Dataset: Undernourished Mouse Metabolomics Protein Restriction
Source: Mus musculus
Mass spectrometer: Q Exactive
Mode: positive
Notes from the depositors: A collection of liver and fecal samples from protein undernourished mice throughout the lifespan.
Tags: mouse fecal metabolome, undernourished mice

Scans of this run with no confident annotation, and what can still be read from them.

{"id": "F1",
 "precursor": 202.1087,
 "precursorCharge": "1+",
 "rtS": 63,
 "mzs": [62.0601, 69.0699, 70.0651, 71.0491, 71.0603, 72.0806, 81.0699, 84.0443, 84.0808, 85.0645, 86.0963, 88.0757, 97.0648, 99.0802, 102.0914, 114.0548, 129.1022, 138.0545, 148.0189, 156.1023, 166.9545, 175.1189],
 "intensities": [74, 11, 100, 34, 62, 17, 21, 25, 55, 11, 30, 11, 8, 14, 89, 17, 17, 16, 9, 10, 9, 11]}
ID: Fragments with one fitting formula: 156.1023 C8H14NO2+, 114.0548 C5H8NO2+, 102.0914 C5H12NO+, 99.0802 C6H11O+, 97.0648 C6H9O+, 88.0757 C4H10NO+, 86.0963 C5H12N+, 85.0645 C5H9O+, 84.0808 C5H10N+, 84.0443 C4H6NO+, 81.0699 C6H9+, 72.0806 C4H10N+, 71.0603 C3H7N2+, 71.0491 C4H7O+, 70.0651 C4H8N+, 69.0699 C5H9+, 62.0601 C2H8NO+. No formula scored well. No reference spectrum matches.

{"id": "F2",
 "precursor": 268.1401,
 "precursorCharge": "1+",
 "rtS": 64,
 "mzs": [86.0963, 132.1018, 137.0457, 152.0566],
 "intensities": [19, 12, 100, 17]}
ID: Likely formula C11H17N5O3 ([M+H]+, ion C11H18N5O3+). Class: Carboxylic acids and derivatives.
Fragment ions: 152.0566: C5H6N5O+; 137.0457: C5H5N4O+; 132.1018: C6H14NO2+; 86.0963: C5H12N+

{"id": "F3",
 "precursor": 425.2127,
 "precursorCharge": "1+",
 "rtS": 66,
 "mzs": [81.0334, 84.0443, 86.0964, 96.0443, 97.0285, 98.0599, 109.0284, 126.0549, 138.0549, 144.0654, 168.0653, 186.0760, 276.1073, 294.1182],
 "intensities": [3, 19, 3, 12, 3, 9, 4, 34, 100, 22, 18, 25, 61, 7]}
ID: Best ion formula, uncertain: C16H30N6NaO6+. This ion alone may not settle the call.
Fragment ions: 276.1073: C10H15N5NaO3+; 186.0760: C8H12NO4+; 168.0653: C8H10NO3+; 144.0654: C6H10NO3+; 138.0549: C7H8NO2+; 126.0549: C6H8NO2+; 109.0284: C6H5O2+; 98.0599: C5H8NO+; 96.0443: C5H6NO+; 84.0443: C4H6NO+

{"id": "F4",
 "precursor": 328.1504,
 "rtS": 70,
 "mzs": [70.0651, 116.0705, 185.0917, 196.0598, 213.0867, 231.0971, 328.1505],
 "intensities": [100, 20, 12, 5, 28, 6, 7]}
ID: [M+H]+ of C14H21N3O6; a weak lead is Pro-Asp-Pro, O=C(O)CC(NC(=O)C1CCCN1)C(=O)N1CCCC1C(=O)O or something close to it.
Fragment ions: 328.1505: precursor; 231.0971: C9H15N2O5+; 213.0867: C9H13N2O4+; 196.0598: C9H10NO4+; 185.0917: C8H13N2O3+; 116.0705: C5H10NO2+; 70.0651: C4H8N+
Chance of each structure for C14H21N3O6 [M+H]+: Pro-Asp-Pro, O=C(O)CC(NC(=O)C1CCCN1)C(=O)N1CCCC1C(=O)O, p=0.62; something else, p=0.38

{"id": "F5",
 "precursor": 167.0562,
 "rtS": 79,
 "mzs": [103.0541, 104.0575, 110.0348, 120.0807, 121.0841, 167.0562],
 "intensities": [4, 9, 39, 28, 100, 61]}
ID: Ion formula C6H7N4O2+; adduct and structure open. Some main peaks are unassigned, so the spectrum may be mixed.

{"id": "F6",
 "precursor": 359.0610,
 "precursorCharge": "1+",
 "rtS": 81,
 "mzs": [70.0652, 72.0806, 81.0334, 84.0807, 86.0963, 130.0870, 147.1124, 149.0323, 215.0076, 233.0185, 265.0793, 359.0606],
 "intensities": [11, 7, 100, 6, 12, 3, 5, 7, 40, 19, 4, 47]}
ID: [M+Na]+ of C11H17N2O8P; a weak lead is COP(=O)(O)OCC1OC(n2cc(C)c(=O)[nH]c2=O)CC1O or something close to it.
Fragment ions: 359.0606: precursor; 149.0323: C5H6N2NaO2+; 147.1124: C6H15N2O2+; 86.0963: C5H12N+; 84.0807: C5H10N+; 81.0334: C5H5O+; 72.0806: C4H10N+; 70.0652: C4H8N+
Chance of each structure for C11H17N2O8P [M+Na]+: COP(=O)(O)OCC1OC(n2cc(C)c(=O)[nH]c2=O)CC1O, p=0.21; Cc1cn(C2CC(O)C(COCP(=O)(O)O)O2)c(=O)[nH]c1=O, p=0.08; Cc1cn(C2CC(O)C(C)(OCP(=O)(O)O)O2)c(=O)[nH]c1=O, p=0.04; something else, p=0.67

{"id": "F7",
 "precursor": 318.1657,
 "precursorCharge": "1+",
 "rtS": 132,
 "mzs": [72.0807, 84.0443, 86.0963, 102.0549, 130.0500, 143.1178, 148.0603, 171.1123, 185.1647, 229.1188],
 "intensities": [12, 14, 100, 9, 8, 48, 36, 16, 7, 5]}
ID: [M+H]+ of C13H23N3O6; a weak lead is Leu-Gly-Glu, CC(C)CC(N)C(=O)NCC(=O)NC(CCC(=O)O)C(=O)O or something close to it. Class: Polypeptides.
Fragment ions: 229.1188: C10H17N2O4+; 185.1647: C10H21N2O+; 171.1123: C8H15N2O2+; 148.0603: C5H10NO4+; 143.1178: C7H15N2O+; 130.0500: C5H8NO3+; 102.0549: C4H8NO2+; 86.0963: C5H12N+; 84.0443: C4H6NO+; 72.0807: C4H10N+

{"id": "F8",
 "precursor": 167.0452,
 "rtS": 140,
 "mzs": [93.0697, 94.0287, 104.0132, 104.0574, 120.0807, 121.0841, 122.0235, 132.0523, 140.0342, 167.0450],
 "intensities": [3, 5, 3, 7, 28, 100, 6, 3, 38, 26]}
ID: Likely formula C7H6N2O3 ([M+H]+, ion C7H7N2O3+). Some main peaks are unassigned, so the spectrum may be mixed.

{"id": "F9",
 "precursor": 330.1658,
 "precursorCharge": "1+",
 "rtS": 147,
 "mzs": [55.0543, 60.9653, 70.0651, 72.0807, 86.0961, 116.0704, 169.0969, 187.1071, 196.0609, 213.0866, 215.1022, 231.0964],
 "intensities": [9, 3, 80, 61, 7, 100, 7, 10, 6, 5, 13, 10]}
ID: [M+H]+ of C14H23N3O6; probably Val-Asp-Pro, CC(C)C(N)C(=O)NC(CC(=O)O)C(=O)N1CCCC1C(=O)O or a near isomer. Class: Carboxylic acids and derivatives.
Fragment ions: 231.0964: C9H15N2O5+; 215.1022: C9H15N2O4+; 213.0866: C9H13N2O4+; 196.0609: C9H10NO4+; 187.1071: C8H15N2O3+; 169.0969: C8H13N2O2+; 116.0704: C5H10NO2+; 86.0961: C5H12N+; 72.0807: C4H10N+; 70.0651: C4H8N+; 55.0543: C4H7+
Chance of each structure for C14H23N3O6 [M+H]+: Val-Asp-Pro, CC(C)C(N)C(=O)NC(CC(=O)O)C(=O)N1CCCC1C(=O)O, p=0.78; something else, p=0.22

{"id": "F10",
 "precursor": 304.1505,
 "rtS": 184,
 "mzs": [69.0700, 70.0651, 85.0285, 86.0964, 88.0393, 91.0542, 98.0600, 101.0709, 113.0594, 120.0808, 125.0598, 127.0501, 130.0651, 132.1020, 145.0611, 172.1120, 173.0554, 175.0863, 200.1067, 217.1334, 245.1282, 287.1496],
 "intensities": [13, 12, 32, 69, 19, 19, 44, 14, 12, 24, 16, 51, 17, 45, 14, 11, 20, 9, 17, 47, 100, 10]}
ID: Likely formula C12H21N3O6 ([M+H]+, ion C12H22N3O6+).
Fragment ions: 175.0863: C10H11N2O+; 173.0554: C6H9N2O4+; 145.0611: C5H9N2O3+; 132.1020: C6H14NO2+; 130.0651: C9H8N+; 127.0501: C5H7N2O2+; 125.0598: C7H9O2+; 120.0808: C8H10N+; 113.0594: C6H9O2+; 101.0709: C4H9N2O+; 98.0600: C5H8NO+; 91.0542: C7H7+; 88.0393: C3H6NO2+; 86.0964: C5H12N+; 85.0285: C4H5O2+; 70.0651: C4H8N+; 69.0700: C5H9+

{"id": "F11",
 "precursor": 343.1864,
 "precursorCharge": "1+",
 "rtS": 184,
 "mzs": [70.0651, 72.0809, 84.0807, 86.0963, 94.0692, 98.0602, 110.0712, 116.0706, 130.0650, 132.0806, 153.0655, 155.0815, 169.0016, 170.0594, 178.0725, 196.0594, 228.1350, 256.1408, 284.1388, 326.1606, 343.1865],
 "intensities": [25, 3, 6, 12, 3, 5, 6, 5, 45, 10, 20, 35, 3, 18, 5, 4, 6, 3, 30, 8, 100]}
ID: [M+H]+ of C17H22N6O2; a weak lead is NC(N)=NCCCC1NC(=O)C(Cc2c[nH]c3ccccc23)NC1=O or something close to it. Class: Indoles and derivatives. This scan alone may not settle the call.
Fragment ions: 343.1865: precursor; 326.1606: C17H20N5O2+; 284.1388: C16H18N3O2+; 178.0725: C7H8N5O+; 170.0594: C11H8NO+; 155.0815: C7H11N2O2+; 153.0655: C7H9N2O2+; 132.0806: C9H10N+; 130.0650: C9H8N+; 116.0706: C5H10NO2+; 110.0712: C5H8N3+; 98.0602: C5H8NO+; 86.0963: C5H12N+; 84.0807: C5H10N+; 72.0809: C4H10N+; 70.0651: C4H8N+
Chance of each structure for C17H22N6O2 [M+H]+: NC(N)=NCCCC1NC(=O)C(Cc2c[nH]c3ccccc23)NC1=O, p=0.50; something else, p=0.50

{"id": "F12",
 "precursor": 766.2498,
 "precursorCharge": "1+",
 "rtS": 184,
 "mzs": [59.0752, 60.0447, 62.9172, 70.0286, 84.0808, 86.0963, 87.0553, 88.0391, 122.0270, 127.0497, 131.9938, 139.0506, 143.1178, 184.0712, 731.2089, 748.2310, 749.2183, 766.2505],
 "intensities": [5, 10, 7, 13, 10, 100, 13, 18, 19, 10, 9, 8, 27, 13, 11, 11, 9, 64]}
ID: Likely formula C27H43N9O13S2 ([M+H]+, ion C27H44N9O13S2+).
Fragment ions: 766.2505: precursor; 731.2089: C27H39N8O12S2+; 184.0712: C7H10N3O3+; 143.1178: C7H15N2O+; 139.0506: C6H7N2O2+; 131.9938: C4H6NS2+; 127.0497: C5H7N2O2+; 122.0270: C3H8NO2S+; 88.0391: C3H6NO2+; 87.0553: C3H7N2O+; 86.0963: C5H12N+; 84.0808: C5H10N+; 70.0286: C3H4NO+; 60.0447: C2H6NO+

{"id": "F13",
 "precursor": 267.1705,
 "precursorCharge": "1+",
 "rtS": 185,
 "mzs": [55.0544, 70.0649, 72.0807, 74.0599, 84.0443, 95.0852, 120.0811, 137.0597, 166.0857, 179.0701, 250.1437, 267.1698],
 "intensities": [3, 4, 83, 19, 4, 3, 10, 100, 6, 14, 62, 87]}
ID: [M+H]+ of C14H22N2O3, probably COc1cc(CCC(=O)NCCCCN)ccc1O. Class: Phenols.
Fragment ions: 267.1698: precursor; 250.1437: C14H20NO3+; 179.0701: C10H11O3+ (*C(=O)CCc1ccc(O)c(OC)c1); 166.0857: C9H12NO2+; 137.0597: C8H9O2+ (*Cc1ccc(O)c(OC)c1); 120.0811: C8H10N+; 74.0599: C3H8NO+; 72.0807: C4H10N+ (*CCCCN); 70.0649: C4H8N+
Chance of each structure for C14H22N2O3 [M+H]+: COc1cc(CCC(=O)NCCCCN)ccc1O, p=0.76; something else, p=0.24

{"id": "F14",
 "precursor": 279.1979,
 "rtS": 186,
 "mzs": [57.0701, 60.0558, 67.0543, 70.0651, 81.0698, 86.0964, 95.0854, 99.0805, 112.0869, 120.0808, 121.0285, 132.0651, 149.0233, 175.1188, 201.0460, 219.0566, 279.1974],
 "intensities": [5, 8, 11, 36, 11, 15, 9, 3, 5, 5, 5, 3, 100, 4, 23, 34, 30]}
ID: Fragments with one fitting formula: 70.0651 C4H8N+, 67.0543 C5H7+, 57.0701 C4H9+. No formula scored well. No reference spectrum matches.

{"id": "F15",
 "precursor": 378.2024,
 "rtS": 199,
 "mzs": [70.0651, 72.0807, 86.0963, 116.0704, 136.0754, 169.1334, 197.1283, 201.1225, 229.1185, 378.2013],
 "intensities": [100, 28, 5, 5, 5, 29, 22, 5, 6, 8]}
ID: [M+H]+ of C19H27N3O5; a weak lead is Pro-Val-Tyr, CC(C)C(NC(=O)C1CCCN1)C(=O)NC(Cc1ccc(O)cc1)C(=O)O or something close to it.
Fragment ions: 378.2013: precursor; 229.1185: C10H17N2O4+; 201.1225: C9H17N2O3+; 197.1283: C10H17N2O2+; 169.1334: C9H17N2O+; 136.0754: C8H10NO+; 116.0704: C5H10NO2+; 86.0963: C5H12N+; 72.0807: C4H10N+; 70.0651: C4H8N+
Chance of each structure for C19H27N3O5 [M+H]+: Pro-Val-Tyr, CC(C)C(NC(=O)C1CCCN1)C(=O)NC(Cc1ccc(O)cc1)C(=O)O, p=0.63; something else, p=0.37

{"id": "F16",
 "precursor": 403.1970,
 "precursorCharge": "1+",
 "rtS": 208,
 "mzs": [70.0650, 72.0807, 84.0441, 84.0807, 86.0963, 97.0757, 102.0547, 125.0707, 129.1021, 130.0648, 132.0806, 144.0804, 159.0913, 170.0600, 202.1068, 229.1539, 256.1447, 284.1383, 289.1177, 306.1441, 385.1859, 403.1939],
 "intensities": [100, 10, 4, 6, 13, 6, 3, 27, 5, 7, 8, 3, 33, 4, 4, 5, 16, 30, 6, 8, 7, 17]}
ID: [M+H]+ of C20H26N4O5; probably CC(O)C(NC(=O)C(Cc1c[nH]c2ccccc12)NC(=O)C1CCCN1)C(=O)O or a near isomer. Class: Carboxylic acids and derivatives.
Fragment ions: 403.1939: precursor; 385.1859: C20H25N4O4+; 306.1441: C15H20N3O4+; 289.1177: C15H17N2O4+; 284.1383: C16H18N3O2+; 256.1447: C15H18N3O+; 229.1539: C11H21N2O3+; 202.1068: C9H16NO4+; 159.0913: C10H11N2+; 132.0806: C9H10N+; 130.0648: C9H8N+; 129.1021: C6H13N2O+; 125.0707: C6H9N2O+; 97.0757: C5H9N2+; 86.0963: C5H12N+; 84.0807: C5H10N+; 84.0441: C4H6NO+; 72.0807: C4H10N+; 70.0650: C4H8N+
Chance of each structure for C20H26N4O5 [M+H]+: CC(O)C(NC(=O)C(Cc1c[nH]c2ccccc12)NC(=O)C1CCCN1)C(=O)O, p=0.75; something else, p=0.25

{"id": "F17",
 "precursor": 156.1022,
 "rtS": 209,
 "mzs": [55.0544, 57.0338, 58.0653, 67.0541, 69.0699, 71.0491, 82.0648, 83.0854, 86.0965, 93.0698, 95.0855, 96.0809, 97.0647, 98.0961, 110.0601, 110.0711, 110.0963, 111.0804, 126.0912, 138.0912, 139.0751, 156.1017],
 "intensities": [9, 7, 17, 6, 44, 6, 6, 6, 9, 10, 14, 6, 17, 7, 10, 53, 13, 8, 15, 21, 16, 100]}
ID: Ion formula C8H14NO2+; adduct and structure open.
Fragment ions: 156.1017: precursor; 139.0751: C8H11O2+; 138.0912: C8H12NO+; 126.0912: C7H12NO+; 111.0804: C7H11O+; 110.0963: C7H12N+; 110.0601: C6H8NO+; 98.0961: C6H12N+; 97.0647: C6H9O+; 96.0809: C6H10N+; 95.0855: C7H11+; 93.0698: C7H9+; 86.0965: C5H12N+; 83.0854: C6H11+; 82.0648: C5H8N+; 71.0491: C4H7O+; 69.0699: C5H9+; 67.0541: C5H7+; 58.0653: C3H8N+; 57.0338: C3H5O+; 55.0544: C4H7+

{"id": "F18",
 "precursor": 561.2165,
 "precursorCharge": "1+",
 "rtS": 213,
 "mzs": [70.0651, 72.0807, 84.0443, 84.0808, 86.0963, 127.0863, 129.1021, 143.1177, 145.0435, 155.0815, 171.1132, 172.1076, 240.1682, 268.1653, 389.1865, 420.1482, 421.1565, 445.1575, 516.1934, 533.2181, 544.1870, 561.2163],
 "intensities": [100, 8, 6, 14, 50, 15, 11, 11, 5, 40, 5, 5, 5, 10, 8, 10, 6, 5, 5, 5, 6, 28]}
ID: Fragments with one fitting formula: 155.0815 C7H11N2O2+, 143.1177 C7H15N2O+, 129.1021 C6H13N2O+, 127.0863 C6H11N2O+, 86.0963 C5H12N+, 84.0808 C5H10N+, 84.0443 C4H6NO+, 72.0807 C4H10N+, 70.0651 C4H8N+. Tentative formulas, best first: C19H38N4O13P+ 0.14; C24H34N4NaO10+ 0.09. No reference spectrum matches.

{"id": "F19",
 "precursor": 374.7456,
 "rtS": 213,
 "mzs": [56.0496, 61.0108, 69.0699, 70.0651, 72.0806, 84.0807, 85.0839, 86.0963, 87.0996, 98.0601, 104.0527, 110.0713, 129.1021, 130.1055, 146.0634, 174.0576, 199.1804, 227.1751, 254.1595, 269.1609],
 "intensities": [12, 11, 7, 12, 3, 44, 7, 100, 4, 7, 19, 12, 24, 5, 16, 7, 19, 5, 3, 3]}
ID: Fragments with one fitting formula: 129.1021 C6H13N2O+, 110.0713 C5H8N3+, 98.0601 C5H8NO+, 86.0963 C5H12N+, 84.0807 C5H10N+, 70.0651 C4H8N+, 69.0699 C5H9+, 56.0496 C3H6N+. No formula scored well. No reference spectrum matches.

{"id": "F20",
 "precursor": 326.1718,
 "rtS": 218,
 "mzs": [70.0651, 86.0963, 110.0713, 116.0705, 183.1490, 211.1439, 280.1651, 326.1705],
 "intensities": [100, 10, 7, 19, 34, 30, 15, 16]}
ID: Best ion formula, uncertain: C15H24N3O5+. This ion alone may not settle the call.
Fragment ions: 326.1705: precursor; 280.1651: C14H22N3O3+; 211.1439: C11H19N2O2+; 183.1490: C10H19N2O+; 116.0705: C5H10NO2+; 110.0713: C5H8N3+; 86.0963: C5H12N+; 70.0651: C4H8N+

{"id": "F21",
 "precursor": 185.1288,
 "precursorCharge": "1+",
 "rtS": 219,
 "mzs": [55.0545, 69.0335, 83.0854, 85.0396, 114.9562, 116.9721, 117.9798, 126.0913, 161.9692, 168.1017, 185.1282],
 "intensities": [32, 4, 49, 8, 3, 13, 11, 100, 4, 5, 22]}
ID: Likely formula C9H16N2O2 ([M+H]+, ion C9H17N2O2+).
Fragment ions: 185.1282: precursor; 168.1017: C9H14NO2+; 126.0913: C7H12NO+; 85.0396: C3H5N2O+; 83.0854: C6H11+; 55.0545: C4H7+

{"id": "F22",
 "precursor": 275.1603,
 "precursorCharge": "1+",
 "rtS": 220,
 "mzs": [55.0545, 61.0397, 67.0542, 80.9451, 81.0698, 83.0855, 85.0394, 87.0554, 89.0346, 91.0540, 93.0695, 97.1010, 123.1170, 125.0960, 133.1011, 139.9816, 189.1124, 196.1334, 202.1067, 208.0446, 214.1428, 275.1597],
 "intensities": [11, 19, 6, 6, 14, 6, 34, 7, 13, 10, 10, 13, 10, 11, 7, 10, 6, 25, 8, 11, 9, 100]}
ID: Fragments with one fitting formula: 133.1011 C10H13+, 125.0960 C8H13O+, 123.1170 C9H15+, 97.1010 C7H13+, 93.0695 C7H9+, 91.0540 C7H7+, 87.0554 C3H7N2O+, 85.0394 C3H5N2O+, 83.0855 C6H11+, 81.0698 C6H9+, 67.0542 C5H7+, 55.0545 C4H7+. Tentative formulas, best first: C12H23N2O5+ 0.45. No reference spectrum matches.
